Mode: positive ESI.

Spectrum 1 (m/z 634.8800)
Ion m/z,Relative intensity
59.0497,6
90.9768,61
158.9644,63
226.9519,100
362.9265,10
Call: Reads as inorganic or metal-containing ion. RT = 7.5 min

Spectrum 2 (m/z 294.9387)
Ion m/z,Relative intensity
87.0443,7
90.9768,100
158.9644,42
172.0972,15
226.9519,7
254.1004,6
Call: Reads as inorganic or metal-containing ion. RT = 7.6 min

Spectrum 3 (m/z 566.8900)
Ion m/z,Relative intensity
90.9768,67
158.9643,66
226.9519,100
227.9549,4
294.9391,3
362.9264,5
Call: Reads as inorganic or metal-containing ion. RT = 7.6 min

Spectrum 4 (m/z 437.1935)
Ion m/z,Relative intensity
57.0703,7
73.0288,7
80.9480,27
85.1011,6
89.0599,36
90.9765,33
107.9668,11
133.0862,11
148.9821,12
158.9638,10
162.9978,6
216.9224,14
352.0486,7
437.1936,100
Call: Ion formula probably C24H30NaO6+. This scan alone may not settle the call. RT = 7.6 min

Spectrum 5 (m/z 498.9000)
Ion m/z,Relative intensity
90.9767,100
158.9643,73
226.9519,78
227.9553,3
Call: Likely salt cluster ion: C7H3O10F6Na6+. RT = 7.7 min

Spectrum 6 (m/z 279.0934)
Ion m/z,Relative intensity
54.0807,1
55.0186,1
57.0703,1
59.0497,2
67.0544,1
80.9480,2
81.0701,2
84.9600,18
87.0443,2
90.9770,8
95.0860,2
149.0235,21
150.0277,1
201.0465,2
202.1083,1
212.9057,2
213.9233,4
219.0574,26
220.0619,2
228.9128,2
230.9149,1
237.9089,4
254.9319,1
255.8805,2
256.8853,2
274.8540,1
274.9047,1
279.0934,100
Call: Composition C18H16OP+; not identified further. This scan alone may not settle the call. RT = 7.8 min

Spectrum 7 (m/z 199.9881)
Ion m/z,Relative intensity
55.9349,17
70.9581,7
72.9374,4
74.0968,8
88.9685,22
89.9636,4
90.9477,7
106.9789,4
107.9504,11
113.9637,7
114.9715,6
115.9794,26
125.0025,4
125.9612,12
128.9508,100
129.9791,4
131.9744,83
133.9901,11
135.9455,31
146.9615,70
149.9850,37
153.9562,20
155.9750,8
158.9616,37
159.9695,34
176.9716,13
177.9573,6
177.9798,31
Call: Reads as inorganic or metal-containing ion. RT = 7.8 min

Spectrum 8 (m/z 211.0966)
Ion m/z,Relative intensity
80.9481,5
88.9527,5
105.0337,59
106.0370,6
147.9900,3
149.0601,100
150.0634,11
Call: Tentatively 2-(2-Hydroxyethoxy)ethyl benzoate, O=C(OCCOCCO)c1ccccc1 or a related isomer (C11H14O4, [M+H]+). RT = 7.9 min.
Peaks: 105.0337 C7H5O+ loss of C4H10O3 | 149.0601 C9H9O2+ loss of C2H6O2
Structure candidates for C11H14O4 [M+H]+, most likely first: 2-(2-Hydroxyethoxy)ethyl benzoate, O=C(OCCOCCO)c1ccccc1: 0.45 | something else: 0.55

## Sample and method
Organism or sample type: Homo sapiens
Instrument: Q Exactive
Time: day 2
Material: arm skin swab
Method: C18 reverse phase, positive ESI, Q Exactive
Extract: ethanol-water (9:1)
Tags: SEED, untargeted metabolomics, fecal
